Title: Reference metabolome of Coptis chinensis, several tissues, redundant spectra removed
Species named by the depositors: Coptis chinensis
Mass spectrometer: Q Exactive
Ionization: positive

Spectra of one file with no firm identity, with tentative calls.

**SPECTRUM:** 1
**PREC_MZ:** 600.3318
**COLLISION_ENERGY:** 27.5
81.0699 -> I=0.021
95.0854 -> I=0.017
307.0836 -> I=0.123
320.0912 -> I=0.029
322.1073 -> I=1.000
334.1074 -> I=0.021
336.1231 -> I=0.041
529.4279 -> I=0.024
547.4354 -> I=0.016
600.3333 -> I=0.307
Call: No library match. Tentative formulas, best first: C37H46NO6+, score 0.52. Under C37H46NO6+: fragments: 336.1231 C20H18NO4+, 322.1073 C19H16NO4+.

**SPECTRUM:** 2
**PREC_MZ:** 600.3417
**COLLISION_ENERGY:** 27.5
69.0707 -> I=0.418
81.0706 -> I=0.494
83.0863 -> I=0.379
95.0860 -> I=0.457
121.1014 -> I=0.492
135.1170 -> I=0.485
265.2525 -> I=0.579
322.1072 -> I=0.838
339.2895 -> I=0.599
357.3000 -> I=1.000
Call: Tentatively the lipid SQMG 18:1 (C27H50O11S, [M+NH4]+). Estimated probability 0.56.
Fragment ions: m/z 357.3000 C21H41O4+; m/z 339.2895 C21H39O3+; m/z 265.2525 C18H33O+; m/z 135.1170 C10H15+; m/z 121.1014 C9H13+; m/z 95.0860 C7H11+; m/z 83.0863 C6H11+; m/z 81.0706 C6H9+; m/z 69.0707 C5H9+

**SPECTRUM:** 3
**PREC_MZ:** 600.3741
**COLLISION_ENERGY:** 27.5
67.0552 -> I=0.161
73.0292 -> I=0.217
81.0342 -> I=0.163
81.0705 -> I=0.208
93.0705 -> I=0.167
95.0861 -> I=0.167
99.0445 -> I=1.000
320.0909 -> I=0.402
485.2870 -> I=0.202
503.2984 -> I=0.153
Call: Best ion formula, uncertain: C31H54NO10+. Estimated probability 0.86.
Fragment ions: m/z 99.0445 C5H7O2+; m/z 95.0861 C7H11+; m/z 93.0705 C7H9+; m/z 81.0705 C6H9+; m/z 81.0342 C5H5O+; m/z 73.0292 C3H5O2+; m/z 67.0552 C5H7+

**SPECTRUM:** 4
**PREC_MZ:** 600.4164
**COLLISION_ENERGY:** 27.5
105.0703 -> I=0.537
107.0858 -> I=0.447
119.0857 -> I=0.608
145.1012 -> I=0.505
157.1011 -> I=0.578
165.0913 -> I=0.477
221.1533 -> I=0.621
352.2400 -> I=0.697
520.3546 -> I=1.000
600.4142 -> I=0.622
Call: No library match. No formula scored well. Fragments with one fitting formula: 157.1011 C12H13+, 145.1012 C11H13+, 119.0857 C9H11+, 107.0858 C8H11+, 105.0703 C8H9+.

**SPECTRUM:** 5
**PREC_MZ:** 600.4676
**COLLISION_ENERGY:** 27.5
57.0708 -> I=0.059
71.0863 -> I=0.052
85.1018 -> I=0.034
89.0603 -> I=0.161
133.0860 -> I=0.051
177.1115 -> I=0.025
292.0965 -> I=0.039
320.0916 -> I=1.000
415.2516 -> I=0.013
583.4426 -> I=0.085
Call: The ion is C30H66NO10+.

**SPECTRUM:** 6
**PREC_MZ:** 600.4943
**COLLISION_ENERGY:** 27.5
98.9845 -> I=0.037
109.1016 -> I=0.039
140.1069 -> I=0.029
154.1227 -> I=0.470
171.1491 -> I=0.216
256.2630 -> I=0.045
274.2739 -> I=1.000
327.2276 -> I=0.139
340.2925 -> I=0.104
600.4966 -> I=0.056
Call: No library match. No formula scored well. Fragments with one fitting formula: 171.1491 C9H19N2O+, 154.1227 C9H16NO+.

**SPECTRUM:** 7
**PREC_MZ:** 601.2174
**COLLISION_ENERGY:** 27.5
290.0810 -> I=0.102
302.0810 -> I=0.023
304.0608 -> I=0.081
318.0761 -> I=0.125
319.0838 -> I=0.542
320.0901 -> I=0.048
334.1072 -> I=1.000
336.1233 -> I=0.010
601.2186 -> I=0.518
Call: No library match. Tentative formulas, best first: C33H33N2O9+, score 0.21.

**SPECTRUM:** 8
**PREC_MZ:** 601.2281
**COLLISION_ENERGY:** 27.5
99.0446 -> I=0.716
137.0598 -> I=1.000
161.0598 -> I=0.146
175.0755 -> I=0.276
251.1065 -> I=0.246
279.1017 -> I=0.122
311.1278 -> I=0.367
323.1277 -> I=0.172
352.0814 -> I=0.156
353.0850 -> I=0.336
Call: Tentatively Woorenoside V, C=C(CCO)C(=O)OCC1OC(OCC=Cc2cc(OC)c3c(c2)C(CO)C(c2ccc(O)c(OC)c2)O3)C(O)C(O)C1O or a related isomer (C31H38O13, [M+H-H2O]+). Estimated probability 0.51.
Fragment ions: m/z 323.1277 C20H19O4+; m/z 311.1278 C19H19O4+; m/z 279.1017 C18H15O3+; m/z 251.1065 C17H15O2+; m/z 175.0755 C11H11O2+; m/z 161.0598 C10H9O2+; m/z 137.0598 C8H9O2+; m/z 99.0446 C5H7O2+
Structure candidates, most likely first: Woorenoside V, C=C(CCO)C(=O)OCC1OC(OCC=Cc2cc(OC)c3c(c2)C(CO)C(c2ccc(O)c(OC)c2)O3)C(O)C(O)C1O as [M+H-H2O]+ (0.19); C=CC(=C)C(=O)OCC1OC(OCC=Cc2cc(OC)c3c(c2)C(CO)C(c2ccc(O)c(OC)c2)O3)C(O)C(O)C1O as [M+H]+ (in silico) (0.03); none of these (0.78)
